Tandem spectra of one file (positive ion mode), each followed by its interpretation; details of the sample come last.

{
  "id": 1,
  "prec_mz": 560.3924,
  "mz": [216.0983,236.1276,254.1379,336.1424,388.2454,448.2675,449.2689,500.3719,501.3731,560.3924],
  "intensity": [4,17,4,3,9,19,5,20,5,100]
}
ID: Best ion formula, uncertain: C31H55NNaO6+. This scan alone may not settle the call. (p = 0.72). Observed at 403 s.
Peaks: 216.0983 C11H15NNaO2+; 236.1276 C13H18NO3+; 254.1379 C13H20NO4+; 336.1424 C15H23NNaO6+; 388.2454 C21H35NNaO4+; 448.2675 C23H39NNaO6+; 560.3924 C31H55NNaO6+ precursor

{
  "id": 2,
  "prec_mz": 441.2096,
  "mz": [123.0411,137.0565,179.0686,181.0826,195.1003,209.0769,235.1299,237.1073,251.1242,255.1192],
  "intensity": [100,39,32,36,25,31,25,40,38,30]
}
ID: Ion C20H34NaO9+, likely [M+Na]+ of C20H34O9; structure open. This scan alone may not settle the call. (p = 0.81). Observed at 455 s.
Peaks: 123.0411 C5H8NaO2+; 137.0565 C6H10NaO2+; 181.0826 C8H14NaO3+; 195.1003 C11H15O3+; 209.0769 C9H14NaO4+; 235.1299 C12H20NaO3+; 251.1242 C12H20NaO4+; 255.1192 C11H20NaO5+

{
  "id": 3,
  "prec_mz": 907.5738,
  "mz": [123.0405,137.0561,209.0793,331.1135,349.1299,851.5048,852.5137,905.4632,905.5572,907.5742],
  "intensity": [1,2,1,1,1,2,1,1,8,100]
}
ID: Best ion formula, uncertain: C48H84NaO14+. This scan alone may not settle the call. Observed at 444 s.

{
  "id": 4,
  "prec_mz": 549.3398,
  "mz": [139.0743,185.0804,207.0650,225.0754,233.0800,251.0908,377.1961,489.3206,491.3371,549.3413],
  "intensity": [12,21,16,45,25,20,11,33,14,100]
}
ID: Formula candidates: C31H49O8+ (score 0.19, explains 77%). Observed at 392 s.

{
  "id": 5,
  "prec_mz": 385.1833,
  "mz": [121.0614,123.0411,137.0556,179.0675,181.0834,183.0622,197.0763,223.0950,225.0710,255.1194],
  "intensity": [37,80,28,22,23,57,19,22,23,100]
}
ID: Best ion formula, uncertain: C17H30NaO8+. (p = 0.60). Observed at 440 s.
Peaks: 121.0614 C6H10NaO+; 123.0411 C5H8NaO2+; 179.0675 C8H12NaO3+; 181.0834 C8H14NaO3+; 183.0622 C7H12NaO4+; 255.1194 C11H20NaO5+

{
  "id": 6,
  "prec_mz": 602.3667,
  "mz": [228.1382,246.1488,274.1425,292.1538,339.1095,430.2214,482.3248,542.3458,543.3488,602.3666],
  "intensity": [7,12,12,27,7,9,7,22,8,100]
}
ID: Best ion formula, uncertain: C32H53NNaO8+. (p = 0.63). Observed at 375 s.
Peaks: 228.1382 C15H18NO+; 246.1488 C15H20NO2+; 274.1425 C16H20NO3+; 292.1538 C16H22NO4+; 430.2214 C22H33NNaO6+; 602.3666 C32H53NNaO8+ precursor

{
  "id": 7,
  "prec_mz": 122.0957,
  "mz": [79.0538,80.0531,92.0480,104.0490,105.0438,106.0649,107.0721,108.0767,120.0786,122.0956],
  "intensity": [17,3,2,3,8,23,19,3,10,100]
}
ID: Ion C8H12N+, likely [M+H]+ of C8H11N; structure open. (p = 0.89). Observed at 445 s.
Peaks: 79.0538 C6H7+ loss of C2H5N; 106.0649 C7H8N+ loss of CH4; 107.0721 C7H9N+•; 122.0956 C8H12N+ precursor
Candidates for C8H11N [M+H]+, with the chance of each: 2,4,6-Trimethylpyridine, Cc1cc(C)nc(C)c1, p=0.21; 3,5-Xylidine, Cc1cc(C)cc(N)c1, p=0.04; 2,3-Xylidine, Cc1cccc(N)c1C, p=0.03; 2,4-Dimethylaniline, Cc1ccc(N)c(C)c1, p=0.03; something else, p=0.69

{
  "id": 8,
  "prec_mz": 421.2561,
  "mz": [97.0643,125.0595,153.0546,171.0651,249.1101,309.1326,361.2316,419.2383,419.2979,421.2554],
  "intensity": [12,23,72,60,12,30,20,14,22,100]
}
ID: Ion C22H38NaO6+, likely [M+Na]+ of C22H38O6; structure open. This scan alone may not settle the call. (p = 0.71). Observed at 367 s.
Peaks: 97.0643 C6H9O+; 125.0595 C7H9O2+; 153.0546 C8H9O3+; 171.0651 C8H11O4+; 249.1101 C12H18NaO4+; 421.2554 C22H38NaO6+ precursor

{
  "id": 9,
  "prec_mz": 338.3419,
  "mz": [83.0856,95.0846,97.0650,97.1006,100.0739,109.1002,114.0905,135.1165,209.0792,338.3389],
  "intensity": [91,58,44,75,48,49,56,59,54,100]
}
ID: Ion C22H44NO+, likely [M+H]+ of C22H43NO; structure open. (p = 0.94). Observed at 414 s.
Peaks: 83.0856 C6H11+; 95.0846 C7H11+; 97.0650 C6H9O+; 97.1006 C7H13+; 109.1002 C8H13+; 114.0905 C6H12NO+; 135.1165 C10H15+; 338.3389 C22H44NO+ precursor

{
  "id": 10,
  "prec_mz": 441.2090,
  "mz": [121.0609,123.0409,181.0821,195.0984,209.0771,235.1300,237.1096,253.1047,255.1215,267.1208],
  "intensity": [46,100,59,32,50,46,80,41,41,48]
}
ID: Ion C20H34NaO9+, likely [M+Na]+ of C20H34O9; structure open. This scan alone may not settle the call. (p = 0.79). Observed at 456 s.
Peaks: 123.0409 C5H8NaO2+; 181.0821 C8H14NaO3+; 195.0984 C9H16NaO3+; 209.0771 C9H14NaO4+; 235.1300 C12H20NaO3+; 237.1096 C11H18NaO4+; 253.1047 C11H18NaO5+; 255.1215 C13H19O5+

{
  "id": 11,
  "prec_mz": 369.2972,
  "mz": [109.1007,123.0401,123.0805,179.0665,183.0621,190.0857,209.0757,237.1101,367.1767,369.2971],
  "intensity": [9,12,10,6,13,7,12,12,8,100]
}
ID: Best ion formula, uncertain: C22H41O4+. This scan alone may not settle the call. Observed at 365 s.

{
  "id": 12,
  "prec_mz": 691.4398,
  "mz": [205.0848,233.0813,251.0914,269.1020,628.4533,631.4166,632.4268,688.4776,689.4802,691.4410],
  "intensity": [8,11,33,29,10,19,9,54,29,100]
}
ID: Ion C37H64NaO10+, likely [M+Na]+ of C37H64O10; structure open. (p = 0.75). Observed at 423 s.
Peaks: 205.0848 C12H13O3+; 233.0813 C13H13O4+; 251.0914 C13H15O5+; 269.1020 C13H17O6+; 631.4166 C35H60NaO8+ loss of C2H4O2; 691.4410 C37H64NaO10+ precursor

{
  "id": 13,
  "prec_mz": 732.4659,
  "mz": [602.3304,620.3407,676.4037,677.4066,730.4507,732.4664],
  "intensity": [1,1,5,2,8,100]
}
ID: Mass differences fit C4H8 to 676.4037. Formula candidates: C39H67NNaO10+ (score 0.32, explains 100%). Observed at 397 s.

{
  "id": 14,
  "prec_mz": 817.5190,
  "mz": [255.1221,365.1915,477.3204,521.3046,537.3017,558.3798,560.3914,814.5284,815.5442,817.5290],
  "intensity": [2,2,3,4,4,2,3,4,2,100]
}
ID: No confident match or formula. Observed at 400 s.

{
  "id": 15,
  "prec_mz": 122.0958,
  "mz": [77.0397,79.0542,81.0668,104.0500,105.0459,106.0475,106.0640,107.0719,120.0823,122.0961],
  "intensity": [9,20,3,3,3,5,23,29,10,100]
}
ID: Ion C8H12N+, likely [M+H]+ of C8H11N; structure open. (p = 0.88). Observed at 452 s.
Peaks: 79.0542 C6H7+ loss of C2H5N; 106.0640 C7H8N+ loss of CH4; 107.0719 C7H9N+•; 122.0961 C8H12N+ precursor
Candidates for C8H11N [M+H]+, with the chance of each: 2,4,6-Trimethylpyridine, Cc1cc(C)nc(C)c1, p=0.21; 3,5-Xylidine, Cc1cc(C)cc(N)c1, p=0.04; 2,3-Xylidine, Cc1cccc(N)c1C, p=0.03; 2,4-Dimethylaniline, Cc1ccc(N)c(C)c1, p=0.03; something else, p=0.69

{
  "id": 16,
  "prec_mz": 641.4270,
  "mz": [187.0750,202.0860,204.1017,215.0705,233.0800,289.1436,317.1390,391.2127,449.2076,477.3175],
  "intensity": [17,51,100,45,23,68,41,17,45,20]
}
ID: Best ion formula, uncertain: C35H61O10+. This ion alone may not settle the call. Observed at 408 s.

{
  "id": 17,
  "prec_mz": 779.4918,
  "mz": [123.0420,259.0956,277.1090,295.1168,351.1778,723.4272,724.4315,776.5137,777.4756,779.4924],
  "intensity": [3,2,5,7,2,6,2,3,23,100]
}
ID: Best ion formula, uncertain: C43H71O12+. This ion alone may not settle the call. Observed at 424 s.

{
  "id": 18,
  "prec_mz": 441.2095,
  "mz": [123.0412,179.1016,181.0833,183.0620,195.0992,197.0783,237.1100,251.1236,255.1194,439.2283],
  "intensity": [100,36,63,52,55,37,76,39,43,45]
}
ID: Ion C20H34NaO9+, likely [M+Na]+ of C20H34O9; structure open. This scan alone may not settle the call. (p = 0.74). Observed at 441 s.
Peaks: 123.0412 C5H8NaO2+; 181.0833 C8H14NaO3+; 183.0620 C7H12NaO4+; 195.0992 C9H16NaO3+; 197.0783 C8H14NaO4+; 237.1100 C11H18NaO4+; 251.1236 C12H20NaO4+; 255.1194 C11H20NaO5+

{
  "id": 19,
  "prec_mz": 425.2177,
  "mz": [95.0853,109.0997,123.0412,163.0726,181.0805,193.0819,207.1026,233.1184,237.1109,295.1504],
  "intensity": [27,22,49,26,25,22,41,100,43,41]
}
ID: By mass alone: 95.0853 C7H11+. Observed at 393 s.

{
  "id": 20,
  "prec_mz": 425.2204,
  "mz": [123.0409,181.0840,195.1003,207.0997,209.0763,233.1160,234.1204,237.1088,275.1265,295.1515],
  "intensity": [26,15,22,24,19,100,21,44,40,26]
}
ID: No confident match or formula. Observed at 381 s.

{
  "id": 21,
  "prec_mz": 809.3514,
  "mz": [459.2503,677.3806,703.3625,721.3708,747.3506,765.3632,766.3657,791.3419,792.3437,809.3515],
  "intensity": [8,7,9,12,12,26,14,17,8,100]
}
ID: Mass differences fit H2O to 791.3419, CO2 to 765.3632. Observed at 362 s.

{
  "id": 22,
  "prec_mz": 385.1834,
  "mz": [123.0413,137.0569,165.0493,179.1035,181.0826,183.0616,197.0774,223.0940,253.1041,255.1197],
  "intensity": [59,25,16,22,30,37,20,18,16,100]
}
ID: Best ion formula, uncertain: C17H30NaO8+. (p = 0.60). Observed at 437 s.
Peaks: 123.0413 C5H8NaO2+; 137.0569 C6H10NaO2+; 179.1035 C9H16NaO2+; 181.0826 C8H14NaO3+; 183.0616 C7H12NaO4+; 197.0774 C8H14NaO4+; 223.0940 C10H16NaO4+; 253.1041 C11H18NaO5+; 255.1197 C11H20NaO5+

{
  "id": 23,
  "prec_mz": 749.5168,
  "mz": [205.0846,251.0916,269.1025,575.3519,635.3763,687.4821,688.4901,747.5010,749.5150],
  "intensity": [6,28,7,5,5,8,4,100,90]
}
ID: Formula candidates: C41H74NaO10+ (score 0.15, explains 88%). Observed at 457 s.

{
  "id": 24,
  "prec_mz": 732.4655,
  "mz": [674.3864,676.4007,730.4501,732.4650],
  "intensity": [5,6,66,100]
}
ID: Formula candidates: C39H67NNaO10+ (score 0.26, explains 93%). Observed at 399 s.

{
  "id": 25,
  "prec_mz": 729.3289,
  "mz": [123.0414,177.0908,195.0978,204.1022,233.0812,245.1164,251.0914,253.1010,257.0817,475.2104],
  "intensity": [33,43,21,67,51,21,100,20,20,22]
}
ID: Unassigned. Observed at 368 s.

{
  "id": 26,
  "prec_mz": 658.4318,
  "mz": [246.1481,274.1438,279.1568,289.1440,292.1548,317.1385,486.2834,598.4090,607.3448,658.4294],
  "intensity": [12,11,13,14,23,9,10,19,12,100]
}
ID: Mass differences fit C2H4O2 to 598.4090. Formula candidates: C38H60NO8+ (score 0.53, explains 91%). Top candidate: [M+H]+ of C38H59NO8. If C38H60NO8+: main product ions: 598.4090 C36H56NO6+, 486.2834 C28H40NO6+, 317.1385 C18H21O5+, 292.1548 C16H22NO4+, 289.1440 C17H21O4+, 279.1568 C16H23O4+, 274.1438 C16H20NO3+, 246.1481 C15H20NO2+. Observed at 407 s.

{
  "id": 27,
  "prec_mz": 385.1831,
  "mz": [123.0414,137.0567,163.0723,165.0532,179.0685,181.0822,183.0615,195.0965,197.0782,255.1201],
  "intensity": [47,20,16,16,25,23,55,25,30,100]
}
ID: Best ion formula, uncertain: C17H30NaO8+. (p = 0.60). Observed at 438 s.
Peaks: 123.0414 C5H8NaO2+; 137.0567 C6H10NaO2+; 163.0723 C8H12NaO2+; 181.0822 C8H14NaO3+; 183.0615 C7H12NaO4+; 197.0782 C8H14NaO4+; 255.1201 C11H20NaO5+

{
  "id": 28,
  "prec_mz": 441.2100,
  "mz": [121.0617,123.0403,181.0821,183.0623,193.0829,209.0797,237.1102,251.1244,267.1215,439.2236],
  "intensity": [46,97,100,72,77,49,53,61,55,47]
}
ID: Ion C20H34NaO9+, likely [M+Na]+ of C20H34O9; structure open. This scan alone may not settle the call. (p = 0.78). Observed at 449 s.
Peaks: 121.0617 C6H10NaO+; 181.0821 C8H14NaO3+; 183.0623 C7H12NaO4+; 193.0829 C9H14NaO3+; 209.0797 C11H13O4+; 251.1244 C12H20NaO4+; 267.1215 C14H19O5+

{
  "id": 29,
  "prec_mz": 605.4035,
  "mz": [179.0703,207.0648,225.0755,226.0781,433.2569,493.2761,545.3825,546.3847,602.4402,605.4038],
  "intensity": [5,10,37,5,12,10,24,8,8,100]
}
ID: Best ion formula, uncertain: C33H58NaO8+. (p = 0.58). Observed at 425 s.
Peaks: 179.0703 C10H11O3+; 207.0648 C11H11O4+; 225.0755 C11H13O5+; 433.2569 C23H38NaO6+; 493.2761 C25H42NaO8+; 605.4038 C33H58NaO8+ precursor

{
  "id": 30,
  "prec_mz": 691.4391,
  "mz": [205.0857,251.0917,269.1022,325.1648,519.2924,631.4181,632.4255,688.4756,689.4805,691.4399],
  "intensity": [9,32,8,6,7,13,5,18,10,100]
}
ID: Ion C37H64NaO10+, likely [M+Na]+ of C37H64O10; structure open. (p = 0.76). Observed at 421 s.
Peaks: 205.0857 C12H13O3+; 251.0917 C13H15O5+; 269.1022 C13H17O6+; 325.1648 C17H25O6+; 519.2924 C27H44NaO8+; 691.4399 C37H64NaO10+ precursor

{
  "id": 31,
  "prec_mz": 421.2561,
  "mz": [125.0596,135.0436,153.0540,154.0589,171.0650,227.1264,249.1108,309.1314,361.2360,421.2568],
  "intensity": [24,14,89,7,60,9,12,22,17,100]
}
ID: Best ion formula, uncertain: C22H38NaO6+. (p = 0.66). Observed at 365 s.
Peaks: 125.0596 C7H9O2+; 135.0436 C8H7O2+; 153.0540 C8H9O3+; 171.0650 C8H11O4+; 227.1264 C12H19O4+; 309.1314 C14H22NaO6+; 421.2568 C22H38NaO6+ precursor

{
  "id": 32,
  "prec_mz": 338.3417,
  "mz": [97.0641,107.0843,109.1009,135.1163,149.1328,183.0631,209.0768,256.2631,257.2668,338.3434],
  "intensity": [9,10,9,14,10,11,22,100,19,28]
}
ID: Ion C22H44NO+, likely [M+H]+ of C22H43NO; structure open. (p = 0.73). Observed at 404 s.
Peaks: 97.0641 C6H9O+; 107.0843 C8H11+; 109.1009 C8H13+; 135.1163 C10H15+; 149.1328 C11H17+; 256.2631 C16H34NO+ loss of C6H10; 338.3434 C22H44NO+ precursor

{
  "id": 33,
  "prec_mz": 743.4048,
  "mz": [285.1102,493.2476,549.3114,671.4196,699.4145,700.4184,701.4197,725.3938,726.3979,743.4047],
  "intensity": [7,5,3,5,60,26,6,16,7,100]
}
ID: Mass differences fit H2O to 725.3938, CO2 to 699.4145. Observed at 431 s.

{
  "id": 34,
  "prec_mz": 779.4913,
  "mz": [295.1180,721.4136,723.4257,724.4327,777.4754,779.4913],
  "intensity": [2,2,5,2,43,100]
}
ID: Best ion formula, uncertain: C43H71O12+. This ion alone may not settle the call. Observed at 420 s.

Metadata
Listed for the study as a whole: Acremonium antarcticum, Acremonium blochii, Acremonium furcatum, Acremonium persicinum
Mass spectrometer: impact HD
Preparation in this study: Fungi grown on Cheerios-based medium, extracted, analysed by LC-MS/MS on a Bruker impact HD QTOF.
Medium: Cheerios-based medium
Method: LC-MS/MS, Bruker impact HD
Project: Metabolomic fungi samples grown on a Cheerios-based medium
